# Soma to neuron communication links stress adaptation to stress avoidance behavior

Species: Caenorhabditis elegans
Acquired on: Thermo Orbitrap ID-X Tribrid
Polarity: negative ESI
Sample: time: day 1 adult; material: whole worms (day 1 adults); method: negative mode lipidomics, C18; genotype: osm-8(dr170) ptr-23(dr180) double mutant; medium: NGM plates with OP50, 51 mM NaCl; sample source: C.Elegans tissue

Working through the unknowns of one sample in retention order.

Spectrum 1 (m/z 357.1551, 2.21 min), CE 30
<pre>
313.219|1000
59.014|911 <C2H3O2->
87.009|680 <C3H3O3->
143.072|428 <C7H11O3->
113.129|259
</pre>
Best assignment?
Tentative composition C17H25O8-. The spectrum may be mixed.

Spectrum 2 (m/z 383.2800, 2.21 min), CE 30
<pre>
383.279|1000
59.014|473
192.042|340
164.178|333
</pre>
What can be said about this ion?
Tentative composition C22H39O5-. The spectrum may be mixed.

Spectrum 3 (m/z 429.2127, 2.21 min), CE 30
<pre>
59.014|1000 <C2H3O2->
64.961|310
113.061|287 <C6H9O2->
52.022|275
127.936|264
</pre>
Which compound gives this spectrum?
Tentative composition C21H33O9-. The spectrum may be mixed.

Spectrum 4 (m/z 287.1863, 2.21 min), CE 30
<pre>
59.014|1000 <C2H3O2->
87.009|111 <C3H3O3->
270.109|92
189.996|85
99.045|83 <C5H7O2->
203.972|78
113.023|76
113.061|72 <C6H9O2->
185.965|68
</pre>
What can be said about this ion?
The ion is C15H27O5-. A better scan would help confirm this. The spectrum may be mixed.

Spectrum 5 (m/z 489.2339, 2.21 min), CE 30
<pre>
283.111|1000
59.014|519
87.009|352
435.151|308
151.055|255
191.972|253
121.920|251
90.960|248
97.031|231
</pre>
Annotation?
Tentative composition C23H37O11-. A better scan would help confirm this. Some main peaks are unassigned, so the spectrum may be mixed. The spectrum may be mixed.

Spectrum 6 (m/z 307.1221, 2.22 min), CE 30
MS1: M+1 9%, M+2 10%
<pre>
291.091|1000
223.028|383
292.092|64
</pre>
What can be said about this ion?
Candidate ion formulas, none certain: C13H23O6S- 0.76. The first would be C13H24O6S as [M-H]-. Assuming C13H23O6S-: fragments: 291.091 C12H19O6S-, 223.028 C7H11O6S-.

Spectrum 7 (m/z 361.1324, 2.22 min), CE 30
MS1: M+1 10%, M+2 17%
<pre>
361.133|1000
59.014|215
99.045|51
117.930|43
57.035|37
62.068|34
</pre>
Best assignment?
Candidate ion formulas, none certain: C16H25O7S- 0.88. The first would be C16H26O7S as [M-H]-. Assuming C16H25O7S-: fragment formulas: 99.045 C5H7O2-, 59.014 C2H3O2-, 57.035 C3H5O-.

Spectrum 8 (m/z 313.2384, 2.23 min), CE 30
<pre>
313.240|1000 <C18H33O4- precursor>
59.014|952 <C2H3O2->
295.228|497 <C18H31O3- (loss of H2O)>
87.009|283 <C3H3O3->
91.022|256
</pre>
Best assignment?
Tentative composition C18H33O4-. The spectrum may be mixed.
